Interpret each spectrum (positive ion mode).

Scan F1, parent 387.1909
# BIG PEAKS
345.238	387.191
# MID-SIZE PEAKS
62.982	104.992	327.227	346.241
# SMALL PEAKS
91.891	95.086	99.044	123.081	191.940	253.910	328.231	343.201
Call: Fragments with one fitting formula: 123.081 C8H11O+, 99.044 C5H7O2+, 95.086 C7H11+. RT = 6.7 min

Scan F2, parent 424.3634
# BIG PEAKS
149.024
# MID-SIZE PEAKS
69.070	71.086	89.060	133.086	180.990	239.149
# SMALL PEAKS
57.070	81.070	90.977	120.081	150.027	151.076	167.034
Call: Composition C22H50NO6+; not identified further. Class: Organooxygen compounds. This scan alone may not settle the call. Estimated probability 0.95. RT = 6.4 min

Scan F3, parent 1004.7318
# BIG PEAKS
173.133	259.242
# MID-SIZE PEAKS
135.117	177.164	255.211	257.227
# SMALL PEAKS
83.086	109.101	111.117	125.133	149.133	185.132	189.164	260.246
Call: Tentative composition C65H98NO7+. Estimated probability 0.54. RT = 7.8 min

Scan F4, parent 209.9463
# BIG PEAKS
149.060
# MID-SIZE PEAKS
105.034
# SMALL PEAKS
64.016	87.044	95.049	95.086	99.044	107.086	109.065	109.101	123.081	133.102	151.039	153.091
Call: Unknown. RT = 10.0 min

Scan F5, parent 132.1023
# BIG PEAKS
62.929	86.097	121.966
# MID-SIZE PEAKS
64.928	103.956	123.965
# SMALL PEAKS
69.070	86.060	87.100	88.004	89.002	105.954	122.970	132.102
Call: Fragments: 86.097 C5H12N+, 69.070 C5H9+. C6H14NO2+; most likely C6H13NO2 as [M+H]+. No structure assigned. Some main peaks are unassigned, so the spectrum may be mixed. RT = 5.3 min

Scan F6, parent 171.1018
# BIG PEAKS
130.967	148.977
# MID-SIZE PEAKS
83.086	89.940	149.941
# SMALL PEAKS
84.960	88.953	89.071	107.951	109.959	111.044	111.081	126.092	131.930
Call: Assigned ions: 111.081 C7H11O+, 111.044 C6H7O2+, 83.086 C6H11+. C9H15O3+; most likely C9H14O3 as [M+H]+. No structure assigned. Some main peaks are unassigned, so the spectrum may be mixed. RT = 9.8 min

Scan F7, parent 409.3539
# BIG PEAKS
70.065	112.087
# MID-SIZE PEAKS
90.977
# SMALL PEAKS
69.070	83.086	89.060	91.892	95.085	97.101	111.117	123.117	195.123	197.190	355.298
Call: Candidate ion formulas, none certain: C23H45N4O2+ (score 0.18, explains 67%). Fragments with one fitting formula: 112.087 C5H10N3+, 89.060 C4H9O2+, 83.086 C6H11+, 70.065 C4H8N+, 69.070 C5H9+. RT = 4.8 min

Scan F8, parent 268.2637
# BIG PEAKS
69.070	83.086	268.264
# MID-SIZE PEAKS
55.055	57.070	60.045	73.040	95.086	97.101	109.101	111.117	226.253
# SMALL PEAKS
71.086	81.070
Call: Composition C17H34NO+; not identified further. This scan alone may not settle the call. Estimated probability 0.98. RT = 4.8 min.
Structure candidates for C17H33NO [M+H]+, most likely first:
N-[(E)-pentadec-2-enyl]acetamide, CCCCCCCCCCCCC=CCNC(C)=O 11%
something else 89%

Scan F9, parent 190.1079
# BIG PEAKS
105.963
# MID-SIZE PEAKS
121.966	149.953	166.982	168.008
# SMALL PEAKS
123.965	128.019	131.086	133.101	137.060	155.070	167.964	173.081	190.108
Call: Tentative composition C8H16NO4+. Some main peaks are unassigned, so the spectrum may be mixed. RT = 9.1 min

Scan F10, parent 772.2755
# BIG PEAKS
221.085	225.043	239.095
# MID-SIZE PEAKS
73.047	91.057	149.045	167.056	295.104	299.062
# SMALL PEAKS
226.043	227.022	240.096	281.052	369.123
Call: Likely siloxane background ion. Estimated probability 0.95. RT = 8.0 min

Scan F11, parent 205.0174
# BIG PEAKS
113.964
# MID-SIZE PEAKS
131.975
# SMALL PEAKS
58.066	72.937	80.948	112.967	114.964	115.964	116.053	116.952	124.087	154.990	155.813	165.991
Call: Likely inorganic or metal-containing ion. Estimated probability 0.80. RT = 8.3 min

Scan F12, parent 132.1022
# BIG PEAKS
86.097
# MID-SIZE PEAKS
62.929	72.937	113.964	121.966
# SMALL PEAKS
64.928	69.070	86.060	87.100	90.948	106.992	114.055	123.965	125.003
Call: Fragment formulas: 86.097 C5H12N+, 86.060 C4H8NO+, 69.070 C5H9+. C6H14NO2+; most likely C6H13NO2 as [M+H]+. No structure assigned. Some main peaks are unassigned, so the spectrum may be mixed. RT = 9.3 min

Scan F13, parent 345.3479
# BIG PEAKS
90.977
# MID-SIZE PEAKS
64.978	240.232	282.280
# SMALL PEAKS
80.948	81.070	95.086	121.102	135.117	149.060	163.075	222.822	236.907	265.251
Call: Fragments with one fitting formula: 135.117 C10H15+, 121.102 C9H13+, 95.086 C7H11+, 81.070 C6H9+. RT = 5.5 min

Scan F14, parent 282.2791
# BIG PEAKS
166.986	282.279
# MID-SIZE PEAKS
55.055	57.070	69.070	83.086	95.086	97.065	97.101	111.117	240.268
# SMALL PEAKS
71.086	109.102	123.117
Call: Composition C18H36NO+; not identified further. Estimated probability 1.00. RT = 5.4 min

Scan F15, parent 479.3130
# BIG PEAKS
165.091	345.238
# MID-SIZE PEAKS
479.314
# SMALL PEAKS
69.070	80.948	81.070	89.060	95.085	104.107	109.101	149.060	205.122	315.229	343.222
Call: Candidate ion formulas, none certain: C26H43N2O6+ (score 0.16, explains 83%). Fragments with one fitting formula: 104.107 C5H14NO+, 95.085 C7H11+, 89.060 C4H9O2+, 81.070 C6H9+, 69.070 C5H9+. RT = 6.0 min

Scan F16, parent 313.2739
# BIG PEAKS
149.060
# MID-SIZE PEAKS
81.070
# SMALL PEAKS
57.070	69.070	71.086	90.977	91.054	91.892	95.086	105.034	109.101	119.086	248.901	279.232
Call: Tentative composition C19H37O3+. Possibly formed in the source. RT = 5.9 min

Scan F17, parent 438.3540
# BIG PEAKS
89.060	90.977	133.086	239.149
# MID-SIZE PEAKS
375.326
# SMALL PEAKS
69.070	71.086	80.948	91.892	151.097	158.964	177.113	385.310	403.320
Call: Fragments with one fitting formula: 151.097 C6H15O4+, 133.086 C6H13O3+, 89.060 C4H9O2+, 71.086 C5H11+, 69.070 C5H9+. RT = 6.9 min

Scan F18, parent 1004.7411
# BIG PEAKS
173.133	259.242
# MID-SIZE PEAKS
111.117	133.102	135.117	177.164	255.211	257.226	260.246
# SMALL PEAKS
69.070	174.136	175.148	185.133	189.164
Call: Fragments with one fitting formula: 173.133 C13H17+, 135.117 C10H15+, 133.102 C10H13+, 111.117 C8H15+, 69.070 C5H9+. RT = 7.4 min

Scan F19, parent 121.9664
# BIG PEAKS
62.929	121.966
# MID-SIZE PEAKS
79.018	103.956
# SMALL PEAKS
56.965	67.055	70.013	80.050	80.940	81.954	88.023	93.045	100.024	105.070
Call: Mass differences fit H2O to 103.956. RT = 4.8 min

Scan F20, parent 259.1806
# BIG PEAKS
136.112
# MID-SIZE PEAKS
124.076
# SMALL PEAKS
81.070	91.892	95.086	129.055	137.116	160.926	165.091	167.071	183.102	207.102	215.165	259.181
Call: Candidate ion formulas, none certain: C16H23N2O+ (score 0.74, explains 45%). Top candidate: [M+H]+ of C16H22N2O. Fragments with one fitting formula: 136.112 C9H14N+, 124.076 C7H10NO+, 81.070 C6H9+. RT = 5.2 min

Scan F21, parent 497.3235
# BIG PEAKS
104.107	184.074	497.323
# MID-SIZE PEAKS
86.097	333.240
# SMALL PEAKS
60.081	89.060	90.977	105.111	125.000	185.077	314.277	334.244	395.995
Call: Fragments with one fitting formula: 104.107 C5H14NO+, 89.060 C4H9O2+, 86.097 C5H12N+, 60.081 C3H10N+. RT = 5.3 min

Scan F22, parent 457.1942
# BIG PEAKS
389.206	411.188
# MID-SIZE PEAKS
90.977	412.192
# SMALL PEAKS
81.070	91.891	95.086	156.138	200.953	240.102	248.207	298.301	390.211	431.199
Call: Candidate ion formulas, none certain: C28H29N2O2S+ (score 0.26, explains 52%). Mass differences fit CH2O2 to 411.188. Fragments with one fitting formula: 156.138 C9H18NO+, 95.086 C7H11+, 81.070 C6H9+. RT = 7.0 min

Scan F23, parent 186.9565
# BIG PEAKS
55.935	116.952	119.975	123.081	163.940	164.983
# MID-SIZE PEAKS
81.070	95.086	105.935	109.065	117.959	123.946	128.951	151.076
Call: Likely inorganic or metal-containing ion. Estimated probability 0.80. RT = 10.0 min

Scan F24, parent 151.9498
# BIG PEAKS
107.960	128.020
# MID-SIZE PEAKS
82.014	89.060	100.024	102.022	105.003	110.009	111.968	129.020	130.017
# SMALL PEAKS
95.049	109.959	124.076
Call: Mass differences fit CO2 to 107.960. RT = 9.0 min

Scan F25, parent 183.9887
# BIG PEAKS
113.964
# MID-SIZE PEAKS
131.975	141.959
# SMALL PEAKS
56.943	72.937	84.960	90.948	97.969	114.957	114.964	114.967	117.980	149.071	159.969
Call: Likely inorganic or metal-containing ion. Estimated probability 0.80. RT = 9.9 min

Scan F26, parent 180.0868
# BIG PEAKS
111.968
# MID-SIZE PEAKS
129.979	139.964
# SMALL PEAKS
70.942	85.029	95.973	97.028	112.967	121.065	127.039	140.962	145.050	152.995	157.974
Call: Composition C6H14NO5+; not identified further. This scan alone may not settle the call. Some main peaks are unassigned, so the spectrum may be mixed. RT = 9.0 min

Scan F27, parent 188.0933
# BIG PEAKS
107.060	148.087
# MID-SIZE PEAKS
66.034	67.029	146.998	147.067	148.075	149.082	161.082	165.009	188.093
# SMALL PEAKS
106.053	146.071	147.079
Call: Tentative composition C9H10N5+. Possibly formed in the source. Estimated probability 0.64. RT = 7.4 min

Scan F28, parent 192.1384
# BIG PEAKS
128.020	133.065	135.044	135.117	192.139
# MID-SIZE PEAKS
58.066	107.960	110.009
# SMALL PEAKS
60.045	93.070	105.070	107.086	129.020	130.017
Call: Tentative composition C12H18NO+. The call may need more than this one scan. Estimated probability 0.76. RT = 8.3 min

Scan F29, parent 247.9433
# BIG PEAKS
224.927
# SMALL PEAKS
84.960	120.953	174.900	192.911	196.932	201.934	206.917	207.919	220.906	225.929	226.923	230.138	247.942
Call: Likely inorganic or metal-containing ion. Estimated probability 0.80. RT = 8.8 min

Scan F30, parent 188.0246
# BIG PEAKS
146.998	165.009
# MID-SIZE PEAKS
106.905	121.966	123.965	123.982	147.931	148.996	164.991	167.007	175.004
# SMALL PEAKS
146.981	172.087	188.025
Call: Probably not a sample metabolite as such: iron adduct ion, FeC5H12N2O2+. Estimated probability 0.65. RT = 8.3 min

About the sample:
Sample origin: Homo sapiens
MS platform: Q Exactive
Study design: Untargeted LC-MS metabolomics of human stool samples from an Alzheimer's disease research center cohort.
Sample: material: stool
Dataset: U19 Stanford ADRC Samples
